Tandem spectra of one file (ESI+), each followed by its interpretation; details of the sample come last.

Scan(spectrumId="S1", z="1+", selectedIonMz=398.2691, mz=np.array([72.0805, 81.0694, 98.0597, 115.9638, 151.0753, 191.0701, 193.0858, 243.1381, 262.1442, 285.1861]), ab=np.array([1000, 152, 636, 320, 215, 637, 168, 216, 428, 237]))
Ion formula probably C25H36NO3+. Estimated probability 0.59. Elutes at 12.9 min.
Peaks: 262.1442 C15H20NO3+ loss of C10H16; 243.1381 C16H19O2+ loss of C9H17NO; 193.0858 C11H13O3+; 191.0701 C11H11O3+; 151.0753 C9H11O2+; 98.0597 C5H8NO+; 81.0694 C6H9+; 72.0805 C4H10N+

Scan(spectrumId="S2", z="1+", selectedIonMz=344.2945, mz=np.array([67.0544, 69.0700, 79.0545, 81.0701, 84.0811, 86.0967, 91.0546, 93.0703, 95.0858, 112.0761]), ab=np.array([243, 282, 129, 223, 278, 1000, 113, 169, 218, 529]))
Likely the lipid FA 18:4 amide of piperidine (C23H37NO, [M+H]+). Estimated probability 0.85. Elutes at 12.9 min.
Peaks: 112.0761 C6H10NO+; 95.0858 C7H11+; 93.0703 C7H9+; 91.0546 C7H7+; 86.0967 C5H12N+; 84.0811 C5H10N+; 81.0701 C6H9+; 79.0545 C6H7+; 69.0700 C5H9+; 67.0544 C5H7+

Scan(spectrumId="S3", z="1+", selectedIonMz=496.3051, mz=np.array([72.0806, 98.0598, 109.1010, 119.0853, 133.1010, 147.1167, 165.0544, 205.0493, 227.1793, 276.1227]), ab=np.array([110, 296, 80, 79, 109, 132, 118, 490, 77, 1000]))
Ion formula probably C30H42NO5+. Estimated probability 0.78. Elutes at 13.0 min.
Peaks: 276.1227 C15H18NO4+; 227.1793 C17H23+; 205.0493 C11H9O4+; 165.0544 C9H9O3+; 147.1167 C11H15+; 133.1010 C10H13+; 119.0853 C9H11+; 109.1010 C8H13+; 98.0598 C5H8NO+; 72.0806 C4H10N+

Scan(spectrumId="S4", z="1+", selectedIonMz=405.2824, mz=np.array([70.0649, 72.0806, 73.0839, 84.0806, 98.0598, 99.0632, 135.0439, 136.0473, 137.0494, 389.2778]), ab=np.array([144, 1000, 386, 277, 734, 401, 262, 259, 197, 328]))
Likely formula C24H37NO4 ([M+H]+, ion C24H38NO4+). Class: Benzodioxoles. The selected precursor is its M+1 isotope peak. Estimated probability 0.88. Elutes at 13.0 min.

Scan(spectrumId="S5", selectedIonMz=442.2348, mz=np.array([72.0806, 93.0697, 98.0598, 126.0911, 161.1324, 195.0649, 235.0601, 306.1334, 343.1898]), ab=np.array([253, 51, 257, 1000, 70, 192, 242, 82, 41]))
Likely formula C24H37NO4 ([M+K]+, ion C24H37KNO4+). Another ion of the same compound would help confirm this. Estimated probability 0.85. Elutes at 13.0 min.
Peaks: 343.1898 C21H27O4+ loss of C3H10KN; 235.0601 C10H14KNO3+•; 195.0649 C10H11O4+; 161.1324 C12H17+; 126.0911 C7H12NO+; 98.0598 C5H8NO+; 93.0697 C7H9+; 72.0806 C4H10N+

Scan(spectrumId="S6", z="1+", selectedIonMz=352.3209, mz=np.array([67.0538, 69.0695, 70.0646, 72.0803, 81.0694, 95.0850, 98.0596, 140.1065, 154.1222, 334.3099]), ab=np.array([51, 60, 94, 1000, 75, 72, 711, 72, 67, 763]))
Tentatively the lipid FA 18:1;O amide of pyrrolidine (C22H41NO2, [M+H]+). Estimated probability 0.61. Elutes at 13.0 min.
Peaks: 334.3099 C22H40NO+ loss of H2O; 154.1222 C9H16NO+ loss of C13H26O; 140.1065 C8H14NO+; 98.0596 C5H8NO+; 95.0850 C7H11+; 81.0694 C6H9+; 72.0803 C4H10N+; 70.0646 C4H8N+; 69.0695 C5H9+; 67.0538 C5H7+

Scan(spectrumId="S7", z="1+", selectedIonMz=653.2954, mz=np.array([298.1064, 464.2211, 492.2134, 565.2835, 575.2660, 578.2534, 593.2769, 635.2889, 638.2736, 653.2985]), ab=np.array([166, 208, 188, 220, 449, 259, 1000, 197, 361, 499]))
Ion formula probably C37H41N4O7+. Elutes at 13.1 min.

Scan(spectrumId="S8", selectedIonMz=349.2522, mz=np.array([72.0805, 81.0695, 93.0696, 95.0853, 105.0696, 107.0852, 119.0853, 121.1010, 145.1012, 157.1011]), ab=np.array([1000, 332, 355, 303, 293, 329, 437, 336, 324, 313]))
Fragments with one fitting formula: 157.1011 C12H13+, 145.1012 C11H13+, 121.1010 C9H13+, 119.0853 C9H11+, 107.0852 C8H11+, 105.0696 C8H9+, 95.0853 C7H11+, 93.0696 C7H9+, 81.0695 C6H9+, 72.0805 C4H10N+. Elutes at 13.1 min.

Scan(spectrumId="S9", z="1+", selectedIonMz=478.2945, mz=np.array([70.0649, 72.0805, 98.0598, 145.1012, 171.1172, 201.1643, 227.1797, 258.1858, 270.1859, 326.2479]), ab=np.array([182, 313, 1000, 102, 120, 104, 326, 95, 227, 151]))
Ion formula probably C30H40NO4+. Estimated probability 0.63. Elutes at 13.1 min.
Peaks: 326.2479 C22H32NO+ loss of C8H8O3; 227.1797 C17H23+; 201.1643 C15H21+; 171.1172 C13H15+; 145.1012 C11H13+; 98.0598 C5H8NO+; 72.0805 C4H10N+; 70.0649 C4H8N+

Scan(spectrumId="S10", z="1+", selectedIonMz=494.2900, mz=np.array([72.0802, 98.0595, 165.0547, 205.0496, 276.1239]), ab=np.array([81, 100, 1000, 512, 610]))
Ion formula probably C30H40NO5+. Estimated probability 0.51. Elutes at 13.2 min.
Peaks: 205.0496 C11H9O4+; 165.0547 C9H9O3+; 98.0595 C5H8NO+; 72.0802 C4H10N+

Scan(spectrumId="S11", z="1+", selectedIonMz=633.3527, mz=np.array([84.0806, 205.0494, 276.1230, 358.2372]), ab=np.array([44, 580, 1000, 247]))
Ion formula probably C37H49N2O7+. Estimated probability 0.63. Elutes at 13.2 min.
Peaks: 358.2372 C22H32NO3+; 276.1230 C15H18NO4+; 205.0494 C11H9O4+; 84.0806 C5H10N+
Chance of each structure: CNCCC1CC=CC(c2cc(C3CCC4C(O)CC(c5c(CO)c(O)c(O)c(OC)c5CC5=CN=CC5)OC4C3)ccc2O)C1 as [M+H]+, p=0.34; CCC1(Cc2ccc(OC)c(OC)c2)C=[N+]([O-])OC(OC2CCCC2(c2ccccc2)c2ccccc2)C1OC(=O)C(C)(C)C as [M+NH4]+, p=0.08; something else, p=0.58

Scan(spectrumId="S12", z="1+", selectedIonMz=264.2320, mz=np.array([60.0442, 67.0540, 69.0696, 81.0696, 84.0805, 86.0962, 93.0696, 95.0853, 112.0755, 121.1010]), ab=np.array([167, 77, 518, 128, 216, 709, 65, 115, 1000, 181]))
Tentatively the lipid FA 12:2 amide of piperidine (C17H29NO, [M+H]+). Estimated probability 0.71. Elutes at 13.3 min.
Peaks: 121.1010 C9H13+ loss of C8H17NO; 112.0755 C6H10NO+ loss of C11H20; 95.0853 C7H11+ loss of C10H19NO; 93.0696 C7H9+ loss of C10H21NO; 86.0962 C5H12N+ loss of C12H18O; 84.0805 C5H10N+ loss of C12H20O; 81.0696 C6H9+ loss of C11H21NO; 69.0696 C5H9+ loss of C12H21NO; 67.0540 C5H7+ loss of C12H23NO; 60.0442 C2H6NO+

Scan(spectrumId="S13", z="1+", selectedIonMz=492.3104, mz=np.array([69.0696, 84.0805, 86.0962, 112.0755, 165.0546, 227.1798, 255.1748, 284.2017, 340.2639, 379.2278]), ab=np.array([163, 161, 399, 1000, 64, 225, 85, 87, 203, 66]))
Ion formula probably C31H42NO4+. Estimated probability 0.79. Elutes at 13.3 min.
Peaks: 340.2639 C23H34NO+ loss of C8H8O3; 255.1748 C18H23O+; 227.1798 C17H23+; 165.0546 C9H9O3+; 112.0755 C6H10NO+; 86.0962 C5H12N+; 84.0805 C5H10N+; 69.0696 C5H9+

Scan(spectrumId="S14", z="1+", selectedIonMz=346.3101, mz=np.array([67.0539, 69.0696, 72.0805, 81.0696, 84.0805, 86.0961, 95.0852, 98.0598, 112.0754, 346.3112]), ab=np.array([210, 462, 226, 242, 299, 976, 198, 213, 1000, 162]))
Likely formula C23H39NO ([M+H]+, ion C23H40NO+). Estimated probability 0.96. Elutes at 13.3 min.
Peaks: 346.3112 precursor; 112.0754 C6H10NO+; 98.0598 C5H8NO+; 95.0852 C7H11+; 86.0961 C5H12N+; 84.0805 C5H10N+; 81.0696 C6H9+; 72.0805 C4H10N+; 69.0696 C5H9+; 67.0539 C5H7+

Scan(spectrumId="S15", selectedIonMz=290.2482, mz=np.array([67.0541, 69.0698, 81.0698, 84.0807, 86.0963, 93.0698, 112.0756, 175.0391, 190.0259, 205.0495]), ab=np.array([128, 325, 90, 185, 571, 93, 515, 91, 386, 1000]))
Ion formula C19H32NO+; adduct and structure open. Estimated probability 0.99. Elutes at 13.3 min.
Peaks: 112.0756 C6H10NO+ loss of C13H22; 93.0698 C7H9+ loss of C12H23NO; 86.0963 C5H12N+; 84.0807 C5H10N+; 81.0698 C6H9+; 69.0698 C5H9+; 67.0541 C5H7+

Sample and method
Sample origin: Piper
Instrument: Orbitrap ID-X
Preparation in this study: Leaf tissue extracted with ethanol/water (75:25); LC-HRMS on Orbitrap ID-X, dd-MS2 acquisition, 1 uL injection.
Material: leaf
Extract: ethanol/water 75:25
Method: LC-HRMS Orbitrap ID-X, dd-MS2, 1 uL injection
Data set: Piper Plants LC-HRMS Screening
